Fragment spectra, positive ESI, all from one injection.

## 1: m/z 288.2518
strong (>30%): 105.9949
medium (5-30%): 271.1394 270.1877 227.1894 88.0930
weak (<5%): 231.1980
Tentative composition C16H34NO3+. Much of the strong signal is not assigned to this ion. It comes off at 12.5 min.

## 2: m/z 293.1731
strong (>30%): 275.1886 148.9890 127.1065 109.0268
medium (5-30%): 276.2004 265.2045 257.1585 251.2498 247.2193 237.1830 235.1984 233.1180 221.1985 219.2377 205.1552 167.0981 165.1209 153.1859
Ion formula C17H25O4+; adduct and structure open. A better scan would help confirm this. Much of the strong signal is not assigned to this ion. It comes off at 12.6 min.

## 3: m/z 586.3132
strong (>30%): 569.2877 [C36H41O6+ (loss of NH3)] 325.1790 [C21H25O3+] 285.1478 [C18H21O3+] 135.0801 [C9H11O+]
medium (5-30%): 419.2208 [C27H31O4+] 191.1062 [C12H15O2+] 173.0957 [C12H13O+] 133.0645 [C9H9O+]
weak (<5%): 457.2377 199.1685 195.0350 107.0485 [C7H7O+]
Tentatively CC(C)(c1ccc(O)cc1)c1ccc(OCC(O)COc2ccc(C(C)(C)c3ccc(OCC4CO4)cc3)cc2)cc1 or a related isomer (C36H40O6, [M+NH4]+). Likely class: Benzene and substituted derivatives. It comes off at 12.6 min.
Chance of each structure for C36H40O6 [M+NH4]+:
CC(C)(c1ccc(O)cc1)c1ccc(OCC(O)COc2ccc(C(C)(C)c3ccc(OCC4CO4)cc3)cc2)cc1 (39%)
CC1(C)c2ccc(cc2)OCC(O)COc2ccc(cc2)C(C)(C)c2ccc(cc2)OCC(O)COc2ccc1cc2 (32%)
none of these (29%)

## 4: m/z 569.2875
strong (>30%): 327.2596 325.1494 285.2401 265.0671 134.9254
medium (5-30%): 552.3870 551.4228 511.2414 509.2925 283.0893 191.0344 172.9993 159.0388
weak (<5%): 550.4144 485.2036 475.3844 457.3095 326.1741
Tentative composition C36H41O6+. A better scan would help confirm this. Much of the strong signal is not assigned to this ion. It comes off at 12.7 min.

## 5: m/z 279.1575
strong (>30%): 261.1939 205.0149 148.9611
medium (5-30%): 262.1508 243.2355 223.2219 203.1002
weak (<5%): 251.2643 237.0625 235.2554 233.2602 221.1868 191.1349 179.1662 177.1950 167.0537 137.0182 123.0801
Ion formula C16H23O4+; adduct and structure open. A better scan would help confirm this. Much of the strong signal is not assigned to this ion. It comes off at 12.8 min.

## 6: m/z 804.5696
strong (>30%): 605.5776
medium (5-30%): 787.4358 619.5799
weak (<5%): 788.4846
Ion C43H83NO10P+, likely [M+H]+ of C43H82NO10P; structure open. A better scan would help confirm this. It comes off at 12.9 min.
Chance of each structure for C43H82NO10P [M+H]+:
CCCCCCCCC=CCCCCCCCC(=O)OC(COC(=O)CCCCCCCCCCCCCCCCC)COP(=O)(O)OCCNCC(=O)O (19%)
PT(18:0/18:1(9Z)), CCCCCCCCC=CCCCCCCCC(=O)OC(COC(=O)CCCCCCCCCCCCCCCCC)COP(=O)(O)OC(C)C(N)C(=O)O (7%)
none of these (74%)

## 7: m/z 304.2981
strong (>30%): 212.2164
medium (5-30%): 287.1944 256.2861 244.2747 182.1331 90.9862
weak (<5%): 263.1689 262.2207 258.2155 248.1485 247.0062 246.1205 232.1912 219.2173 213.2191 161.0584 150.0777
Tentative composition C21H38N+. It comes off at 12.9 min.

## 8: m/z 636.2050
strong (>30%): 619.1793 [C33H31O12+ (loss of NH3)] 533.1066 [C28H21O11+] 193.0492 [C10H9O4+] 149.0229 [C8H5O3+]
medium (5-30%): 385.0910 [C20H17O8+] 359.0749 [C18H15O8+] 341.0640 [C18H13O7+] 217.0852 [C13H13O3+] 199.0747 [C13H11O2+]
weak (<5%): 453.1514 325.0656 261.1127
Ion C33H34NO12+, likely [M+NH4]+ of C33H30O12; structure open. It comes off at 13.0 min.

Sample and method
Source: Homo sapiens
Acquired on: LTQ Orbitrap Velos
Study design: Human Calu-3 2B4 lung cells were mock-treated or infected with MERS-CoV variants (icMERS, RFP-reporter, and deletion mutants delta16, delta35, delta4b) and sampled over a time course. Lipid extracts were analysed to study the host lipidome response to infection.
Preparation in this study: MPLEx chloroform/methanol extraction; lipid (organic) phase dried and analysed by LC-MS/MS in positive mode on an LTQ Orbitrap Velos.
Run details: treatment: MERS-CoV delta35 mutant infection; material: Calu-3 2B4 cells; time: 0 hours; method: lipidomics, positive mode
Project: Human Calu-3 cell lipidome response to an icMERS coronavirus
